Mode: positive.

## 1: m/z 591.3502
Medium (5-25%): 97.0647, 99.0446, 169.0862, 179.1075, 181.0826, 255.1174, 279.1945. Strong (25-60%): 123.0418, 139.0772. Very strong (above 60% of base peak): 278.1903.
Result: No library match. Formula: undetermined. By mass alone: 99.0446 C5H7O2+. Eluted at 223 s.

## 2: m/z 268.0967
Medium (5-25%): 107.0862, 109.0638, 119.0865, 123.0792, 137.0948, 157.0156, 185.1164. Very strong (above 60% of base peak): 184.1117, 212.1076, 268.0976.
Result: Ion formula probably C16H14NO3+. Confidence 0.86. Eluted at 252 s.
Peaks:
109.0638: C7H9O+
184.1117: C13H14N+ (loss of C3O3)
212.1076: C14H14NO+ (loss of C2O2)
268.0976: C16H14NO3+ (precursor)
Structure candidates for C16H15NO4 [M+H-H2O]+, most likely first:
Coumarin 343, O=C(O)c1cc2cc3c4c(c2oc1=O)CCCN4CCC3: 30%
other: 70%

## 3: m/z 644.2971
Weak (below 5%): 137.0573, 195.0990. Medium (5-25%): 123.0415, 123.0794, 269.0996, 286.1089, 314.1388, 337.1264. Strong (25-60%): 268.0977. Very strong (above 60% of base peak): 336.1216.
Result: [2M+NH4]+ of C18H19NO4, probably Coumarin 314, CCOC(=O)c1cc2cc3c4c(c2oc1=O)CCCN4CCC3. Class: Coumarins and derivatives. This ion alone may not settle the call. Confidence 0.78. Eluted at 269 s.
Peaks:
268.0977: C16H14NO3+
314.1388: C18H20NO4+
336.1216: C20H18NO4+

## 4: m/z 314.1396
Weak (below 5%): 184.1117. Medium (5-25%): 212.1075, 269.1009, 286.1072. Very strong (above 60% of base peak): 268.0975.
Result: [M+H]+ of C18H19NO4, probably Coumarin 314, CCOC(=O)c1cc2cc3c4c(c2oc1=O)CCCN4CCC3. Class: Coumarins and derivatives. Confidence 0.89. Eluted at 269 s.
Peaks:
184.1117: C13H14N+
212.1075: C14H14NO+
268.0975: C16H14NO3+ (loss of C2H6O)
286.1072: C16H16NO4+ (loss of C2H4)
Structure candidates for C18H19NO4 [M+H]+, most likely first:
Coumarin 314, CCOC(=O)c1cc2cc3c4c(c2oc1=O)CCCN4CCC3: 89%
other: 11%

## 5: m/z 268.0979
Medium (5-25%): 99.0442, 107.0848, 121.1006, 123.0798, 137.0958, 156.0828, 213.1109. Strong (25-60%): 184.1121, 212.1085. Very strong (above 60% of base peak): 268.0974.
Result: Composition C16H14NO3+; not identified further. This scan alone may not settle the call. Eluted at 270 s.

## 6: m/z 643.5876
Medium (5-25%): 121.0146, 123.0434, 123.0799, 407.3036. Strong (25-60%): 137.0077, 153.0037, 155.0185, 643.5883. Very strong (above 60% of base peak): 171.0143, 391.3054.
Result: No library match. Formula: undetermined. Eluted at 315 s.

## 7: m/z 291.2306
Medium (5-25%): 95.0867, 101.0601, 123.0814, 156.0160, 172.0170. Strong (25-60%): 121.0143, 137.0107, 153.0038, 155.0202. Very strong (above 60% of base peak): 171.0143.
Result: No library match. Formula: undetermined. By mass alone: 101.0601 C5H9O2+. Eluted at 317 s.

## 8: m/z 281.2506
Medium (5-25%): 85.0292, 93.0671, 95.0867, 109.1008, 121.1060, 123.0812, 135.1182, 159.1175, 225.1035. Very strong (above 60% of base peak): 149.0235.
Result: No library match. Formula: undetermined. Eluted at 319 s.

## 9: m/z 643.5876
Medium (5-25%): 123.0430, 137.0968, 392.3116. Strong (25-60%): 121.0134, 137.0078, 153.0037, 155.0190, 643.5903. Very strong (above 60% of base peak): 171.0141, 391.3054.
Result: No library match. Formula: undetermined. By mass alone: 137.0968 C9H13O+. Eluted at 319 s.

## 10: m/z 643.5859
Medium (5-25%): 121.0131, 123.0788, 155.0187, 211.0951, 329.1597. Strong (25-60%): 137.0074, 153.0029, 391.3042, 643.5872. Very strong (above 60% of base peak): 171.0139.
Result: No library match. Formula: undetermined. Eluted at 320 s.

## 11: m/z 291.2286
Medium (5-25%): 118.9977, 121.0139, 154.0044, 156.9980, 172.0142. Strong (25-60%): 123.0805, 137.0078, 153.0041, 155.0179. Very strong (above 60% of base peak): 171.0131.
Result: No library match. Formula: undetermined. Eluted at 323 s.

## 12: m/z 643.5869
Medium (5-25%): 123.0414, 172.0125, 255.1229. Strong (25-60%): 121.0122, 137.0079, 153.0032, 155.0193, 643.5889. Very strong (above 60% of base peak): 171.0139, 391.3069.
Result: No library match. Formula: undetermined. Eluted at 324 s.

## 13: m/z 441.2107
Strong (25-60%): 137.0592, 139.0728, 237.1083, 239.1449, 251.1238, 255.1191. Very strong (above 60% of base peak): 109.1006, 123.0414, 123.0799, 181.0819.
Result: Ion formula probably C22H33O9+. This scan alone may not settle the call. Some main peaks are unassigned, so the spectrum may be mixed. Eluted at 345 s.

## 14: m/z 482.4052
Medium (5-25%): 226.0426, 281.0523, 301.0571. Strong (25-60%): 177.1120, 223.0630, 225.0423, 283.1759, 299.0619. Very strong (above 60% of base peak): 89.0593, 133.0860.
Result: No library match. Formula: undetermined. By mass alone: 89.0593 C4H9O2+. Possible markers: 89.0593 (polyethylene glycol unit). Eluted at 347 s.

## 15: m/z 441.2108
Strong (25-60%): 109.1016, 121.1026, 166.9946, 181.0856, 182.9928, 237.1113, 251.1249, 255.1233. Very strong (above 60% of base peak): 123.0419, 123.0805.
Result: Ion formula probably C22H33O9+. This scan alone may not settle the call. Confidence 0.76. Eluted at 353 s.
Peaks:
109.1016: C8H13+

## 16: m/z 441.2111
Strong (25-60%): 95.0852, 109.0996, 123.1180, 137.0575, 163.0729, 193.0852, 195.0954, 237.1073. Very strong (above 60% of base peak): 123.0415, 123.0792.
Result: Ion formula probably C22H33O9+. This scan alone may not settle the call. Some main peaks are unassigned, so the spectrum may be mixed. Eluted at 354 s.

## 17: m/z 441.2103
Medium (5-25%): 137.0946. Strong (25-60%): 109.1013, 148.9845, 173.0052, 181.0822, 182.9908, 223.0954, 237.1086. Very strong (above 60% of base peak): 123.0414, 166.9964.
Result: C20H34NaO9+; most likely C20H34O9 as [M+Na]+. No structure assigned. This scan alone may not settle the call. Confidence 0.73. Eluted at 358 s.
Peaks:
109.1013: C8H13+
173.0052: C4H6NaO6+
223.0954: C12H15O4+

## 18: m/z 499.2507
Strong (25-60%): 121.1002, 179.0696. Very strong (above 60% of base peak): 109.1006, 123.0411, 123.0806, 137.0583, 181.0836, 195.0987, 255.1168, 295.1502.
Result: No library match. Tentative formulas, best first: C23H40NaO10+ (score 0.16, explains 100%). By mass alone: 109.1006 C8H13+. Eluted at 373 s.

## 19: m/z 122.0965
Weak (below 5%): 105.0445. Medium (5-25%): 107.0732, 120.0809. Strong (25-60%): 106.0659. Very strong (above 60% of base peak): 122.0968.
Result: [M+H]+ of C8H11N; best candidate, uncertain: N,N-Dimethylaniline, CN(C)c1ccccc1. Class: Pyridines and derivatives. Confidence 0.50. Eluted at 379 s.
Peaks:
106.0659: C7H8N+ (loss of CH4)
107.0732: C7H9N+•
122.0968: C8H12N+ (precursor)
Structure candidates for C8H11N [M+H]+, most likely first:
N,N-Dimethylaniline, CN(C)c1ccccc1: 50%
2,4,6-Trimethylpyridine, Cc1cc(C)nc(C)c1: 5%
other: 45%

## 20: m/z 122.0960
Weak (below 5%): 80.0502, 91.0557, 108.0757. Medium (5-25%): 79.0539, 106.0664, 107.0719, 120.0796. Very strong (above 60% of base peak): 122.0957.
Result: C8H12N+; most likely C8H11N as [M+H]+. No structure assigned. Eluted at 383 s.

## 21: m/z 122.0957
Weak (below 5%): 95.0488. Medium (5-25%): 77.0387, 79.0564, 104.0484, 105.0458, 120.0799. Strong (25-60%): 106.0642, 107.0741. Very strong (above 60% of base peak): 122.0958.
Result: Composition C8H12N+; not identified further. This scan alone may not settle the call. Eluted at 384 s.

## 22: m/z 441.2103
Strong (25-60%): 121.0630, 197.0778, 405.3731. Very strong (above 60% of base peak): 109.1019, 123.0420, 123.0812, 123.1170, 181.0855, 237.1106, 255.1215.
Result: C20H34NaO9+; most likely C20H34O9 as [M+Na]+. No structure assigned. This scan alone may not settle the call. Confidence 0.79. Eluted at 390 s.
Peaks:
109.1019: C8H13+
123.1170: C9H15+
197.0778: C8H14NaO4+

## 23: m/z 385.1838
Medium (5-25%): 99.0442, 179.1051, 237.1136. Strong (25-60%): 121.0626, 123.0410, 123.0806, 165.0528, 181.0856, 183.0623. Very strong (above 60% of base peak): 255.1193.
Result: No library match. Formula: undetermined. Eluted at 395 s.

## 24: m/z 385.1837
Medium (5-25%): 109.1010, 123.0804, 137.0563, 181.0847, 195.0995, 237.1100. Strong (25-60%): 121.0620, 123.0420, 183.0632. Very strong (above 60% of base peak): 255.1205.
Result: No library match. Tentative formulas, best first: C17H30NaO8+ (score 0.09, explains 92%). By mass alone: 109.1010 C8H13+. Eluted at 398 s.

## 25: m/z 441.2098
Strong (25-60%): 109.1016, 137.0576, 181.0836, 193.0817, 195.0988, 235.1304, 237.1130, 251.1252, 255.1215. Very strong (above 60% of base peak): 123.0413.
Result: C20H34NaO9+; most likely C20H34O9 as [M+Na]+. No structure assigned. This scan alone may not settle the call. Confidence 0.80. Eluted at 398 s.
Peaks:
109.1016: C8H13+
193.0817: C9H14NaO3+
235.1304: C12H20NaO3+
251.1252: C12H20NaO4+

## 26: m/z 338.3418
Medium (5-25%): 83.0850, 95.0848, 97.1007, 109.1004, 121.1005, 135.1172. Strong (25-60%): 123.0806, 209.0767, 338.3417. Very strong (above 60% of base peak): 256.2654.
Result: Ion formula probably C22H44NO+. Eluted at 401 s.

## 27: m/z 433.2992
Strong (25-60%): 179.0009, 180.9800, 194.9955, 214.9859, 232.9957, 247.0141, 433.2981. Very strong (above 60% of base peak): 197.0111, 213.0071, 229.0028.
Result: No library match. Formula: undetermined. Eluted at 403 s.

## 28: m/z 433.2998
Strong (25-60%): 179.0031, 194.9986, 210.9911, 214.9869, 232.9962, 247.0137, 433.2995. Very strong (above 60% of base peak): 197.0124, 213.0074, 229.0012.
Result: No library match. Formula: undetermined. Eluted at 406 s.

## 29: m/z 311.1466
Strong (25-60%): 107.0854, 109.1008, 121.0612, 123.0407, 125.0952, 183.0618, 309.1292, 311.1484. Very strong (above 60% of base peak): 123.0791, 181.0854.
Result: Ion formula probably C14H24NaO6+. This scan alone may not settle the call. Confidence 0.77. Eluted at 407 s.
Peaks:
107.0854: C8H11+
109.1008: C8H13+
125.0952: C8H13O+
183.0618: C7H12NaO4+
311.1484: C14H24NaO6+ (precursor)

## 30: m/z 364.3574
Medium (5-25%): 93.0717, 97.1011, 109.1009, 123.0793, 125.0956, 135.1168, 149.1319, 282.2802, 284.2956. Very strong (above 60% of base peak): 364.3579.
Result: Ion formula probably C24H46NO+. Confidence 0.87. Eluted at 407 s.
Peaks:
97.1011: C7H13+
109.1009: C8H13+
125.0956: C8H13O+
135.1168: C10H15+
149.1319: C11H17+
282.2802: C18H36NO+ (loss of C6H10)
284.2956: C18H38NO+ (loss of C6H8)
364.3579: C24H46NO+ (precursor)

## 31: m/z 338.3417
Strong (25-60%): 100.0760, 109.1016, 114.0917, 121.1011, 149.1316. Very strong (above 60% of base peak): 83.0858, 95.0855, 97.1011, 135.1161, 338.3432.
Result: C22H44NO+; most likely C22H43NO as [M+H]+. No structure assigned. Class: Fatty Acyls. Confidence 0.96. Eluted at 412 s.
Peaks:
83.0858: C6H11+
95.0855: C7H11+
97.1011: C7H13+
100.0760: C5H10NO+
109.1016: C8H13+
114.0917: C6H12NO+
121.1011: C9H13+
135.1161: C10H15+
149.1316: C11H17+
338.3432: C22H44NO+ (precursor)

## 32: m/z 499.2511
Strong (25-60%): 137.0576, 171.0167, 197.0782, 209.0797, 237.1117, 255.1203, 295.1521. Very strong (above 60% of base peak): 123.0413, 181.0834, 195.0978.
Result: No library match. Formula: undetermined. Eluted at 415 s.

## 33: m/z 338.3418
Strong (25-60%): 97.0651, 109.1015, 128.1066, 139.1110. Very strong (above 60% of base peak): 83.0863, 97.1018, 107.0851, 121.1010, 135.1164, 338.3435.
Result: C22H44NO+; most likely C22H43NO as [M+H]+. No structure assigned. Class: Fatty Acyls. Confidence 0.95. Eluted at 416 s.
Peaks:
83.0863: C6H11+
97.0651: C6H9O+
97.1018: C7H13+
107.0851: C8H11+
109.1015: C8H13+
121.1010: C9H13+
128.1066: C7H14NO+
135.1164: C10H15+
139.1110: C9H15O+
338.3435: C22H44NO+ (precursor)

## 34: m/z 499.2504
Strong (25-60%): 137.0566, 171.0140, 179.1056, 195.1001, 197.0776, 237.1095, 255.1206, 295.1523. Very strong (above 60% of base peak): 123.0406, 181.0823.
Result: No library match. Formula: undetermined. Eluted at 417 s.

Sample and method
MS platform: impact HD
Preparation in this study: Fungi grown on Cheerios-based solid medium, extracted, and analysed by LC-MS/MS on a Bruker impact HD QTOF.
This injection: run type: pooled QC
Study: Metabolomic fungi samples grown on a Cheerios-based medium UPDATED
Tags: Metabolomic, fungi, Microbes, Cheerios
MassIVE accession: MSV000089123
